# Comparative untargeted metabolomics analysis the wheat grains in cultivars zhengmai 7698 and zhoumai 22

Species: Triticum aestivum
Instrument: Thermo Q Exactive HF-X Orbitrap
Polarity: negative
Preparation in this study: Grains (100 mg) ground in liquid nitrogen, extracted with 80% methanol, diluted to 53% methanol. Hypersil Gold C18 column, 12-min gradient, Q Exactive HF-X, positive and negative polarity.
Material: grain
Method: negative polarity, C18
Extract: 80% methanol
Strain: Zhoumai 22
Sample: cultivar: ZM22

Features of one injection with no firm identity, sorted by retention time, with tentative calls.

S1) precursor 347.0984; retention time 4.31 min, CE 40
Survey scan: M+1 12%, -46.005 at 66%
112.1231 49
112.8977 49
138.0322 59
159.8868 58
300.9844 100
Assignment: Ion formula C14H19O10-; adduct and structure open. This scan alone may not settle the call. Some main peaks are unassigned, so the spectrum may be mixed.

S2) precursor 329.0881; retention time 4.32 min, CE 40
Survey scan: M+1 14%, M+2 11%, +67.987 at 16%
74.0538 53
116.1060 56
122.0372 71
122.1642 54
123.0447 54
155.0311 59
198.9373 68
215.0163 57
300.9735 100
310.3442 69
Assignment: Best ion formula, uncertain: C14H17O9-. This scan alone may not settle the call. Some main peaks are unassigned, so the spectrum may be mixed.

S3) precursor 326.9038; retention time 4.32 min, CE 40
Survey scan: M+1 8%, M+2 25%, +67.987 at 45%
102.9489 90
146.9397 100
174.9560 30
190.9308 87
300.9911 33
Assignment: Likely inorganic or metal-containing ion.

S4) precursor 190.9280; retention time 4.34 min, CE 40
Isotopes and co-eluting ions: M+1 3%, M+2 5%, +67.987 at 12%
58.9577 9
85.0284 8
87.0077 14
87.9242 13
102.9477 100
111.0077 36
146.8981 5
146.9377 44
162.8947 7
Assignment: Likely inorganic or metal-containing ion.

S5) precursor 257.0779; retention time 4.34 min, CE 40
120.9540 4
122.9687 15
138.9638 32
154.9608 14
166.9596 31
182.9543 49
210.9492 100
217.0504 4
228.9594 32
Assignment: Likely inorganic or metal-containing ion. The spectrum may be mixed.

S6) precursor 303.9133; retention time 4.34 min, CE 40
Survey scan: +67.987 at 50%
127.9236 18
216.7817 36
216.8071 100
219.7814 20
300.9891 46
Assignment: Likely inorganic or metal-containing ion.

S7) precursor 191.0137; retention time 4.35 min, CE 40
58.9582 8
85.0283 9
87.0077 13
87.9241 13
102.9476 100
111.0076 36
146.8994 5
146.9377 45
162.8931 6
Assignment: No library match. No confident formula. The spectrum may be mixed.

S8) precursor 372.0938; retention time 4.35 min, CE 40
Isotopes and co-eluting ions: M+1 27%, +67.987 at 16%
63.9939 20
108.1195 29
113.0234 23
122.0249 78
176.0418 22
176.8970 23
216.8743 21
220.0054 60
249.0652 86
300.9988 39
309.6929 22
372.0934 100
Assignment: Ion formula C15H18NO10-; adduct and structure open. This scan alone may not settle the call.

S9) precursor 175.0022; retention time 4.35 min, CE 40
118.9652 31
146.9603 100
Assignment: Likely inorganic or metal-containing ion. The spectrum may be mixed.

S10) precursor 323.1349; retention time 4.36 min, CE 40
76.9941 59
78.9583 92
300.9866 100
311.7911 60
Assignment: Best ion formula, uncertain: C13H23O9-. This scan alone may not settle the call. Some main peaks are unassigned, so the spectrum may be mixed. The spectrum may be mixed.

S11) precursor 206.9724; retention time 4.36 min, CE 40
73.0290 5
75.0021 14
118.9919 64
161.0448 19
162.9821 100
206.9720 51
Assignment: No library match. No confident formula. Neutral losses: CO2 to 162.9821. The spectrum may be mixed.

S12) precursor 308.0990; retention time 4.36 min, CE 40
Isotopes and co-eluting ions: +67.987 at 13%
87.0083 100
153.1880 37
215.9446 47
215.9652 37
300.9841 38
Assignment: Best ion formula, uncertain: C11H18NO9-. Some main peaks are unassigned, so the spectrum may be mixed.

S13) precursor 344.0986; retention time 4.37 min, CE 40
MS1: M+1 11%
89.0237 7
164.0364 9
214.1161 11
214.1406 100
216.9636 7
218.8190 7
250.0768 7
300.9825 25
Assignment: Ion formula C14H18NO9-; adduct and structure open. This scan alone may not settle the call. Some main peaks are unassigned, so the spectrum may be mixed.

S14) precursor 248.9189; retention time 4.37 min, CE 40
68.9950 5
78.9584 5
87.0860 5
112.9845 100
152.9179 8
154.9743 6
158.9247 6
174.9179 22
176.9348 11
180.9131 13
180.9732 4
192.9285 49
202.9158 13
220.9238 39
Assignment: Likely inorganic or metal-containing ion. The spectrum may be mixed.

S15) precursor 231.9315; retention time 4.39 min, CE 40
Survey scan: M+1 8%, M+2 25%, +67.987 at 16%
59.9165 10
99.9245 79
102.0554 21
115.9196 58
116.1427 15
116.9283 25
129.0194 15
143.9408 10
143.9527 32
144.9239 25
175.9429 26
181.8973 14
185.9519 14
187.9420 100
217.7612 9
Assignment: Likely inorganic or metal-containing ion.

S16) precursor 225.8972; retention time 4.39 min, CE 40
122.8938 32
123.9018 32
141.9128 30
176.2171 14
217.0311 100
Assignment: Likely inorganic or metal-containing ion. This scan alone may not settle the call.

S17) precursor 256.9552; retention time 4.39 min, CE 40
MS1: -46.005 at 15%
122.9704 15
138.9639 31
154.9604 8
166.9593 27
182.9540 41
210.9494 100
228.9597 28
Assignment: Likely inorganic or metal-containing ion.

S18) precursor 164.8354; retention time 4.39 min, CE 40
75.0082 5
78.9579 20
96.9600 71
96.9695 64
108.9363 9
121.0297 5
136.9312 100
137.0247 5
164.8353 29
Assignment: Likely inorganic or metal-containing ion. The spectrum may be mixed.

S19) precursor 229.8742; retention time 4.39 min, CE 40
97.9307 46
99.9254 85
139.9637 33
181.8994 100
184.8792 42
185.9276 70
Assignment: Likely inorganic or metal-containing ion. The spectrum may be mixed.
